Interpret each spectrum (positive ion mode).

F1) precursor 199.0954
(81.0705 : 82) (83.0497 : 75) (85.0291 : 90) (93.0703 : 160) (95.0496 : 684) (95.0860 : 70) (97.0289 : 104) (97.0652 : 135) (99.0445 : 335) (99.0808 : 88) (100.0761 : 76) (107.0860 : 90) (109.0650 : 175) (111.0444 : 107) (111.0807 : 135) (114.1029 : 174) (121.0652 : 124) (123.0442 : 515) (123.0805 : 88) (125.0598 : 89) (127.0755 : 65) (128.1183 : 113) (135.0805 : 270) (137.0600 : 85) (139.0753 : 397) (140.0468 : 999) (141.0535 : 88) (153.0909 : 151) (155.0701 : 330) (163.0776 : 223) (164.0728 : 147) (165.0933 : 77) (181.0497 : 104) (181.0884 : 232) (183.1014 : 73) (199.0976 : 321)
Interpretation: Tentative composition C10H15O4+. This scan alone may not settle the call. Observed at 0.8 min.
Annotated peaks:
  81.0705 = C6H9+
  83.0497 = C5H7O+
  85.0291 = C4H5O2+
  93.0703 = C7H9+
  95.0496 = C6H7O+
  95.0860 = C7H11+
  97.0289 = C5H5O2+
  97.0652 = C6H9O+
  99.0445 = C5H7O2+
  99.0808 = C6H11O+
  107.0860 = C8H11+ (loss of C2H4O4)
  109.0650 = C7H9O+ (loss of C3H6O3)
  111.0444 = C6H7O2+ (loss of C4H8O2)
  111.0807 = C7H11O+ (loss of C3H4O3)
  121.0652 = C8H9O+ (loss of C2H6O3)
  123.0442 = C7H7O2+ (loss of C3H8O2)
  123.0805 = C8H11O+ (loss of C2H4O3)
  125.0598 = C7H9O2+ (loss of C3H6O2)
  127.0755 = C7H11O2+ (loss of C3H4O2)
  135.0805 = C9H11O+ (loss of CH2O2 + H2O)
  137.0600 = C8H9O2+ (loss of C2H6O2)
  139.0753 = C8H11O2+ (loss of C2H4O2)
  140.0468 = C7H8O3+•
  153.0909 = C9H13O2+ (loss of CH2O2)
  155.0701 = C8H11O3+ (loss of C2H4O)
  199.0976 = C10H15O4+ (precursor)

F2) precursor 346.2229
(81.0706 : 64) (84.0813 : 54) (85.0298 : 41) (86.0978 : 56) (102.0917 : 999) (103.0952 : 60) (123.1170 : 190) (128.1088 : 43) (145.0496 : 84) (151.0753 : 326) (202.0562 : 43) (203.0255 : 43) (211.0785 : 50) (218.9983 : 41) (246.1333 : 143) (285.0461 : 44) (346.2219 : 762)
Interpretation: Tentative composition C17H32NO6+. Observed at 0.8 min.
Annotated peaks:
  81.0706 = C6H9+
  84.0813 = C5H10N+
  102.0917 = C5H12NO+
  123.1170 = C9H15+
  145.0496 = C6H9O4+
  151.0753 = C9H11O2+
  246.1333 = C11H20NO5+
  346.2219 = C17H32NO6+ (precursor)

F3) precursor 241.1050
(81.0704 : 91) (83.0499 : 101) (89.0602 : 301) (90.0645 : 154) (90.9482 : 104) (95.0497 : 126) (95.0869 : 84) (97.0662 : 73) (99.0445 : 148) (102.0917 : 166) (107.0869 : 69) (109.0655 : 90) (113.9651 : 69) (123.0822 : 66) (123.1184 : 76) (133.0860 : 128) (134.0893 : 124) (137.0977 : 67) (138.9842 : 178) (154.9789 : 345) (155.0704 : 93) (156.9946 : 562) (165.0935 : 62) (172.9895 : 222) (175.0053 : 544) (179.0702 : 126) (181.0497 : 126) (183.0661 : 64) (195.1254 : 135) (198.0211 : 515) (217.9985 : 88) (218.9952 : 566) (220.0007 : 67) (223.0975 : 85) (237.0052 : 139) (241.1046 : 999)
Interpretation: Tentative composition C10H18NaO5+. This ion alone may not settle the call. Some main peaks are unassigned, so the spectrum may be mixed. Observed at 0.8 min.

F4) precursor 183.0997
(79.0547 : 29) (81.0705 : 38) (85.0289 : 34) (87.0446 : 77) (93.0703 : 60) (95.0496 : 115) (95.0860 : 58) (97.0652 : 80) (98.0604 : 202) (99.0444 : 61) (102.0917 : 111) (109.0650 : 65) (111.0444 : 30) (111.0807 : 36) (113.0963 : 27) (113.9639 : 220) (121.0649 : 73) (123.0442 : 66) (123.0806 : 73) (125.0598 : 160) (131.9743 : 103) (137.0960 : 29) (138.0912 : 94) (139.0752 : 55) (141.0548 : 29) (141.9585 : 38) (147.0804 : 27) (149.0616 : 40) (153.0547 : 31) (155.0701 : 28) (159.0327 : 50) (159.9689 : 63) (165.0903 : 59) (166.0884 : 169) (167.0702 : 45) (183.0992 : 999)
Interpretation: Neutral losses: H2O to 165.0903. Small ions: 123.0442 C7H7O2+, 113.0963 C7H13O+, 111.0807 C7H11O+, 111.0444 C6H7O2+, 109.0650 C7H9O+, 102.0917 C5H12NO+, 87.0446 C4H7O2+. Observed at 0.9 min.

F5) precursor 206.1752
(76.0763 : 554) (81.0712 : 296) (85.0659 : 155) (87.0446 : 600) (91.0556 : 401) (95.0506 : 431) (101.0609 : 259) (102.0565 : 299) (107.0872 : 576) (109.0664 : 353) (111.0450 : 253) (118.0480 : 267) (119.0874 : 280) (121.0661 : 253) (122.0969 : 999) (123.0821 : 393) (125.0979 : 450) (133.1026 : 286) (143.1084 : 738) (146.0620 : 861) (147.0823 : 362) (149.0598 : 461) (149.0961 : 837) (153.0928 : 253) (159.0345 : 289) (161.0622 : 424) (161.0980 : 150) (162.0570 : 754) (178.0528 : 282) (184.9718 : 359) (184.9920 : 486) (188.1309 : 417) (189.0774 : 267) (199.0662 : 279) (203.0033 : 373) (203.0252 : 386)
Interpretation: Tentative composition C10H24NO3+. Some main peaks are unassigned, so the spectrum may be mixed. Observed at 0.9 min.

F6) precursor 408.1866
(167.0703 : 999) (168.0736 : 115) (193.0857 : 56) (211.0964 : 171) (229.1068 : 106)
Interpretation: [M+NH4]+ of C17H26O10; a weak lead is COc1cc(CC(O)CO)cc(OC)c1OC1OC(CO)C(O)C(O)C1O or something close to it. Observed at 0.9 min.
Chance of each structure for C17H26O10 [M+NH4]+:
  COc1cc(CC(O)CO)cc(OC)c1OC1OC(CO)C(O)C(O)C1O: 53%
  Todatriol glucoside, COc1cc(CC(O)COC2OC(CO)C(O)C(O)C2O)cc(O)c1OC: 10%
  COc1cc(CC(O)COC2OC(CO)C(O)C(O)C2O)cc(OC)c1O: 6%
  not listed: 31%
Annotated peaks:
  167.0703 = C9H11O3+
  193.0857 = C11H13O3+
  211.0964 = C11H15O4+
  229.1068 = C11H17O5+

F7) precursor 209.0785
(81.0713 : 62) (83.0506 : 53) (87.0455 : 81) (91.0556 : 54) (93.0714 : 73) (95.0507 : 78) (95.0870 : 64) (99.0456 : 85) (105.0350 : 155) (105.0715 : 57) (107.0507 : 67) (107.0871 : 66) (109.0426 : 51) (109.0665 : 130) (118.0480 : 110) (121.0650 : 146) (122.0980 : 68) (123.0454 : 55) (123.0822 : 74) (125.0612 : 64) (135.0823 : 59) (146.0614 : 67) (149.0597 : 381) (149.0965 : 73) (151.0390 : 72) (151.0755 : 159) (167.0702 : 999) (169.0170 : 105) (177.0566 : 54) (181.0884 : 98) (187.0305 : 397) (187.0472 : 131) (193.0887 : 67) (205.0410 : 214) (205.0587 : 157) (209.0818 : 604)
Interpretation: Unassigned. Observed at 0.9 min.

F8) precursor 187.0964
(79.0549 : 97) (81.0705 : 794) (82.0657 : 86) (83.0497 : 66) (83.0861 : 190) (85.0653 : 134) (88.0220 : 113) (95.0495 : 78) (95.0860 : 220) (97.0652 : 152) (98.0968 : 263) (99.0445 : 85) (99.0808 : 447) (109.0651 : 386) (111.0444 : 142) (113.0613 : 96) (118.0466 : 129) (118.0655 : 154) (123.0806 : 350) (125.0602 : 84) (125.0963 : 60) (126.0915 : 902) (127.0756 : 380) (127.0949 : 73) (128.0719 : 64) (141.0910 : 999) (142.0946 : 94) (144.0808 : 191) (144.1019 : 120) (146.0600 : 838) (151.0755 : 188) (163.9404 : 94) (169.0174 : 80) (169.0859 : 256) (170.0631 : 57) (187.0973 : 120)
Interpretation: C9H15O4+; most likely C9H14O4 as [M+H]+. No structure assigned. Observed at 0.9 min.
Annotated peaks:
  79.0549 = C6H7+
  81.0705 = C6H9+
  83.0497 = C5H7O+
  83.0861 = C6H11+
  85.0653 = C5H9O+
  95.0495 = C6H7O+ (loss of C3H8O3)
  95.0860 = C7H11+ (loss of C2H4O4)
  97.0652 = C6H9O+ (loss of C3H6O3)
  99.0445 = C5H7O2+ (loss of C4H8O2)
  99.0808 = C6H11O+ (loss of C3H4O3)
  109.0651 = C7H9O+ (loss of C2H6O3)
  111.0444 = C6H7O2+ (loss of C3H8O2)
  123.0806 = C8H11O+ (loss of CH2O2 + H2O)
  125.0602 = C7H9O2+ (loss of C2H6O2)
  125.0963 = C8H13O+ (loss of CH2O3)
  127.0756 = C7H11O2+ (loss of C2H4O2)
  141.0910 = C8H13O2+ (loss of CH2O2)
  151.0755 = C9H11O2+ (loss of 2 H2O)
  169.0859 = C9H13O3+ (loss of H2O)
  187.0973 = C9H15O4+ (precursor)

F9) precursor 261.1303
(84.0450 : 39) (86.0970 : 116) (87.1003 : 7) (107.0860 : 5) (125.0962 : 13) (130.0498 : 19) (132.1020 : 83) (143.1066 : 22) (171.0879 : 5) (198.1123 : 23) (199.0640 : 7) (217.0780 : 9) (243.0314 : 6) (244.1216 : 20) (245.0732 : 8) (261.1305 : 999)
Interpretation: Likely inorganic or metal-containing ion. This scan alone may not settle the call. Observed at 0.9 min.

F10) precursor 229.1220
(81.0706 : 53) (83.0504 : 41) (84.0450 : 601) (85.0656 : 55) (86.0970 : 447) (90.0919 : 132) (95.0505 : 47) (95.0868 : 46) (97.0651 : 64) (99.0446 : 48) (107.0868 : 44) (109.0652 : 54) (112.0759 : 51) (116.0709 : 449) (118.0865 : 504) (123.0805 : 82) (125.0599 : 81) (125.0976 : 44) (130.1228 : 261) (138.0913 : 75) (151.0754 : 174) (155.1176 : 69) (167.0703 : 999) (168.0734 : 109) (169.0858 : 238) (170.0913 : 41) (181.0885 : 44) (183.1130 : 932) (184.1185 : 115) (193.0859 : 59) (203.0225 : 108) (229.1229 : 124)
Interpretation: Neutral losses: C6H6 to 151.0754. Small ions: 125.0599 C7H9O2+, 109.0652 C7H9O+, 97.0651 C6H9O+, 90.0919 C4H12NO+, 86.0970 C5H12N+, 85.0656 C5H9O+, 81.0706 C6H9+. Observed at 0.9 min.

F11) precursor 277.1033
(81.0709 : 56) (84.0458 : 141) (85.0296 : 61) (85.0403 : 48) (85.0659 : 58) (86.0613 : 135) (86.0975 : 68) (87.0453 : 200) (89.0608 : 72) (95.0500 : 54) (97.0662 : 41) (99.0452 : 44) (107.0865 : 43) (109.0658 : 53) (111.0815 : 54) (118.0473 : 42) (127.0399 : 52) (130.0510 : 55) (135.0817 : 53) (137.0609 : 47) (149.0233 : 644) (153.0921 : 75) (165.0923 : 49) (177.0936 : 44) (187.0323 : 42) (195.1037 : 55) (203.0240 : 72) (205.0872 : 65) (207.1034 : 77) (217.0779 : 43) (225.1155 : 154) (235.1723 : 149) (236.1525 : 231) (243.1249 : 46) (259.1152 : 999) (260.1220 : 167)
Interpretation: Small ions: 127.0399 C6H7O3+, 109.0658 C7H9O+, 95.0500 C6H7O+. Observed at 0.9 min.

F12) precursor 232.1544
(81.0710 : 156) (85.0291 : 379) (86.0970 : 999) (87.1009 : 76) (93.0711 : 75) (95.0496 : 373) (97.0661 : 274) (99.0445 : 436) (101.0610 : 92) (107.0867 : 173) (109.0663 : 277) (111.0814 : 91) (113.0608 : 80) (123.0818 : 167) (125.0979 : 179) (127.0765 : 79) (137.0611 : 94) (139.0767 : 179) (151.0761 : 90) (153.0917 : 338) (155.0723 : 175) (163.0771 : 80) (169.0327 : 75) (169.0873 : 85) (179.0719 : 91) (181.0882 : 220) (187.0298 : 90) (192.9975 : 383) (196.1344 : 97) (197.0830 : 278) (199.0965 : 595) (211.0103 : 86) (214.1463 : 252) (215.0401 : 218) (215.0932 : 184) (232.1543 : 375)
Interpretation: The ion is C11H22NO4+. Observed at 0.9 min.

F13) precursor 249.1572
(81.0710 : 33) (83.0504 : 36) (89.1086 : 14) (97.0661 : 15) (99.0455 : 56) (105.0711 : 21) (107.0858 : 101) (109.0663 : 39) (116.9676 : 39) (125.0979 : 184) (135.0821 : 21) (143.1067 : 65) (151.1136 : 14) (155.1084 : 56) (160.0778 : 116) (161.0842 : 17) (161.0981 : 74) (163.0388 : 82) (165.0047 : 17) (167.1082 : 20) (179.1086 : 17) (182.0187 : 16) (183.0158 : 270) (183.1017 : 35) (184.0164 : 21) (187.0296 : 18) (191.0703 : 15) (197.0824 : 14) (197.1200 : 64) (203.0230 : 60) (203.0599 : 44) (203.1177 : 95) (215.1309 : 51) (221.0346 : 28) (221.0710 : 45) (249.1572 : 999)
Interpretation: The ion is C12H22N2NaO2+. This scan alone may not settle the call. Observed at 0.9 min.

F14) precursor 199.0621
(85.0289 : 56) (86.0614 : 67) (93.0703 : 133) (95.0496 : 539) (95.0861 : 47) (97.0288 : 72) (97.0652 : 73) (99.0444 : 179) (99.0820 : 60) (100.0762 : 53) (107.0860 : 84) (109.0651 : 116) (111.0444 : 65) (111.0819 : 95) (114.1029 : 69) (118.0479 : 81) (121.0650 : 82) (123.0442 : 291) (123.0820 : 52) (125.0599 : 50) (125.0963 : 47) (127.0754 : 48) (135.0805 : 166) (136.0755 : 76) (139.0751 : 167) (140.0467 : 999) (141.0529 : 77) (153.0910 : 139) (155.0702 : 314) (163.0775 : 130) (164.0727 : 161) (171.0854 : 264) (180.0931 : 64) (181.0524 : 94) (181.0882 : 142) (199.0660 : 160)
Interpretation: Small ions: 123.0442 C7H7O2+, 121.0650 C8H9O+, 111.0444 C6H7O2+, 109.0651 C7H9O+, 107.0860 C8H11+, 99.0444 C5H7O2+, 97.0652 C6H9O+, 97.0288 C5H5O2+, 95.0496 C6H7O+, 93.0703 C7H9+, 85.0289 C4H5O2+. Observed at 1.0 min.

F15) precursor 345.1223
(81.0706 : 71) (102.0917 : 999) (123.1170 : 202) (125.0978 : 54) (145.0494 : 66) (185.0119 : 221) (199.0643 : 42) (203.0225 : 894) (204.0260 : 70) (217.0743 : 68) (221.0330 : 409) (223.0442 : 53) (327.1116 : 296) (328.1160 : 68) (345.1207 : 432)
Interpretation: Neutral losses: H2O to 327.1116. Small ions: 123.1170 C9H15+, 102.0917 C5H12NO+, 81.0706 C6H9+. Formula candidates: C13H21N4O5S+ (76% of fragment height). Observed at 1.0 min.

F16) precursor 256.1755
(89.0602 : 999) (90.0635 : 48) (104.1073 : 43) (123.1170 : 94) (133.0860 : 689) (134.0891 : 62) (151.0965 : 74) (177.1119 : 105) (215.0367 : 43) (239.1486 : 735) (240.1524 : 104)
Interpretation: Likely pentaethylene glycol, OCCOCCOCCOCCOCCO (C10H22O6, [M+NH4]+). Likely class: Organooxygen compounds. Observed at 1.0 min.
Chance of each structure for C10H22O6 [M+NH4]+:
  pentaethylene glycol, OCCOCCOCCOCCOCCO: 89%
  not listed: 11%
Annotated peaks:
  89.0602 = C4H9O2+ from *CCOCCO
  123.1170 = C9H15+
  133.0860 = C6H13O3+ from *CCOCCOCCO
  151.0965 = C6H15O4+ from *OCCOCCOCCO
  177.1119 = C8H17O4+ from *CCOCCOCCOCCO
  239.1486 = C10H23O6+ (loss of NH3)

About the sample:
Listed for the study as a whole: Homo sapiens, environmental samples
Acquired on: Orbitrap (Q-Exactive)
Study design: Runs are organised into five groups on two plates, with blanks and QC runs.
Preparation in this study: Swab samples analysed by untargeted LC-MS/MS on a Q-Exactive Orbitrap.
Material: swab
